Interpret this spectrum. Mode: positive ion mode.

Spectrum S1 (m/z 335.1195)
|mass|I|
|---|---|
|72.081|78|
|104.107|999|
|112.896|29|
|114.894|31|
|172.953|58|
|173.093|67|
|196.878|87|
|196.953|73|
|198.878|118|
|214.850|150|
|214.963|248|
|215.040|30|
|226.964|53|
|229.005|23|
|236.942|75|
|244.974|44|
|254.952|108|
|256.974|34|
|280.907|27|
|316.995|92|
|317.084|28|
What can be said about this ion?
Small ions: 173.093 C7H13N2O3+, 104.107 C5H14NO+, 72.081 C4H10N+. Possible markers: 104.107 (choline). No formula scored well. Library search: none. Elutes at 18 s.

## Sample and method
Species: Homo sapiens
Mass spectrometer: Q Exactive
Clinical group: Staphylococcus aureus device infection
Treatment: bacteriophage therapy with antibiotics
Method: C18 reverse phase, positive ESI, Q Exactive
Material: saliva swab
Time: day 31
Extract: methanol-water (4:1)
Project: Bacteriophage
